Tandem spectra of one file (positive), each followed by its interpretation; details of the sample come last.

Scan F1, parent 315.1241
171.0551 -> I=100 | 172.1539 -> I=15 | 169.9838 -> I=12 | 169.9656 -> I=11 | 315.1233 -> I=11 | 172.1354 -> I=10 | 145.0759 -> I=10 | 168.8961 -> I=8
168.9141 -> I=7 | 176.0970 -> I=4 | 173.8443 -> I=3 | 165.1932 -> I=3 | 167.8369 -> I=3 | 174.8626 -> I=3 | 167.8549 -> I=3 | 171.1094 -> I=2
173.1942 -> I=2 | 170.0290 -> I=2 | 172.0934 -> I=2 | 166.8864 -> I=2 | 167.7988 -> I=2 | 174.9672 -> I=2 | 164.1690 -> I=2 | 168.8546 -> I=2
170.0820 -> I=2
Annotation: Tentatively 1,3-di(quinolin-6-yl)urea, O=C(Nc1ccc2ncccc2c1)Nc1ccc2ncccc2c1 (C19H14N4O, [M+H]+). (p = 0.66). Retention 874 s.
Ranked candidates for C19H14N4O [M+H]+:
- 0.66 1,3-di(quinolin-6-yl)urea, O=C(Nc1ccc2ncccc2c1)Nc1ccc2ncccc2c1
- 0.34 not listed
Fragment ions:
- 145.0759 = C9H9N2+ (loss of C10H6N2O)
- 171.0551 = C10H7N2O+ (loss of C9H8N2)
- 315.1233 = precursor

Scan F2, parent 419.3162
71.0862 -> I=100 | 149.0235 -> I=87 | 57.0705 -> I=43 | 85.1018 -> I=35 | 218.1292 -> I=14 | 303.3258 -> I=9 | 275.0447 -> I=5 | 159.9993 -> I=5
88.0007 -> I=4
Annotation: Ion C26H43O4+, likely [M+H]+ of C26H42O4; structure open. (p = 0.97). Retention 892 s.
Ranked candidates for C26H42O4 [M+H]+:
- 0.30 Diisononyl phthalate, CC(C)CCCCCCOC(=O)c1ccccc1C(=O)OCCCCCCC(C)C
- 0.05 Bis(3,5,5-trimethylhexyl) phthalate, CC(CCOC(=O)c1ccccc1C(=O)OCCC(C)CC(C)(C)C)CC(C)(C)C
- 0.03 bis(2,4-dimethylheptyl) benzene-1,2-dicarboxylate, CCCC(C)CC(C)COC(=O)c1ccccc1C(=O)OCC(C)CC(C)CCC
- 0.62 not listed
Fragment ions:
- 57.0705 = C4H9+
- 71.0862 = C5H11+
- 85.1018 = C6H13+
- 149.0235 = C8H5O3+

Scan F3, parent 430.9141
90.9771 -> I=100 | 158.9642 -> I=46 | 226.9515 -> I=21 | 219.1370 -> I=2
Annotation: Probably not a sample metabolite as such: salt cluster ion, C6H6O12Na7+. (p = 0.84). Retention 874 s.

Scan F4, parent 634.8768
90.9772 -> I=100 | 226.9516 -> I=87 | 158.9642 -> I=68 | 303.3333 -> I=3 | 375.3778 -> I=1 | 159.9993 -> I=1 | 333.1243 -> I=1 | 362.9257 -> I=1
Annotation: Reads as inorganic or metal-containing ion. (p = 0.80). Retention 875 s.

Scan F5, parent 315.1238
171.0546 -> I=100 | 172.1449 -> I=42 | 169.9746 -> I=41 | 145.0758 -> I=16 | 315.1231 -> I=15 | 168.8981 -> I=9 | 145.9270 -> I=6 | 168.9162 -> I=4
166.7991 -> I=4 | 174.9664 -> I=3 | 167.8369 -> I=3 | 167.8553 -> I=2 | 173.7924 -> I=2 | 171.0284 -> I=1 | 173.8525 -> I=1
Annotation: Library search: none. No formula scored well. Small ions: 172.1449 C8H18N3O+, 145.0758 C9H9N2+. Retention 960 s.

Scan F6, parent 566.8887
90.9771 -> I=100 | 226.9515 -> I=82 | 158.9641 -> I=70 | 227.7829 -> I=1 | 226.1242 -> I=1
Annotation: Reads as inorganic or metal-containing ion. (p = 0.80). Retention 877 s.

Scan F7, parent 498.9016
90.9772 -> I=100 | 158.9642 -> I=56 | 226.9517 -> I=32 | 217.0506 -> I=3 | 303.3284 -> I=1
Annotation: Probably not a sample metabolite as such: salt cluster ion, C7H3O10F6Na6+. (p = 0.96). Retention 875 s.

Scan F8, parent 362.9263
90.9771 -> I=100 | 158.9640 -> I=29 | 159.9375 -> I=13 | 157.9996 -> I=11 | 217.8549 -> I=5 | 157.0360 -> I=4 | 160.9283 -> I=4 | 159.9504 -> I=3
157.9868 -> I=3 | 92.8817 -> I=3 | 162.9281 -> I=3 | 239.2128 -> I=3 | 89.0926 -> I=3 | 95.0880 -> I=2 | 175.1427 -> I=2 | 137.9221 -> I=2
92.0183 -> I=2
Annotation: Reads as inorganic or metal-containing ion. (p = 0.80). Retention 880 s.

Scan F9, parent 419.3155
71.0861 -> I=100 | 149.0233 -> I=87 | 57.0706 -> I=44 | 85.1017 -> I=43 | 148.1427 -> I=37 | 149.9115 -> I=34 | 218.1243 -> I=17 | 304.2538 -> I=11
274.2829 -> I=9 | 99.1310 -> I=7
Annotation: Ion C26H43O4+, likely [M+H]+ of C26H42O4; structure open. (p = 0.94). Retention 929 s.
Ranked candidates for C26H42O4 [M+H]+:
- 0.30 Diisononyl phthalate, CC(C)CCCCCCOC(=O)c1ccccc1C(=O)OCCCCCCC(C)C
- 0.05 Bis(3,5,5-trimethylhexyl) phthalate, CC(CCOC(=O)c1ccccc1C(=O)OCCC(C)CC(C)(C)C)CC(C)(C)C
- 0.03 bis(2,4-dimethylheptyl) benzene-1,2-dicarboxylate, CCCC(C)CC(C)COC(=O)c1ccccc1C(=O)OCC(C)CC(C)CCC
- 0.62 not listed
Fragment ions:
- 57.0706 = C4H9+
- 71.0861 = C5H11+
- 85.1017 = C6H13+
- 149.0233 = C8H5O3+

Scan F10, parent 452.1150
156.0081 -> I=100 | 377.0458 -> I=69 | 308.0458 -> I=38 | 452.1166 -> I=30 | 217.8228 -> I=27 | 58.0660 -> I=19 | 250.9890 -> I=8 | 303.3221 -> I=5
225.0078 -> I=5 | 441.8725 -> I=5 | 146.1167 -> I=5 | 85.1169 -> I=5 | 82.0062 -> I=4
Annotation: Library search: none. Tentative formulas, best first: C15H22N3O13+ (score 0.33, explains 55%). Retention 891 s.

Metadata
Acquired on: Q Exactive HF
Preparation in this study: Mixture of known natural product standards analysed on a Q Exactive HF with DDA MS/MS or all-ion fragmentation.
Run type: standard
Method: data dependent acquisition MS/MS (DDA), Q Exactive HF
Material: mixture of known natural products
Title: DDA MS/MS and AIF of a mixture of known Natural Products.
MassIVE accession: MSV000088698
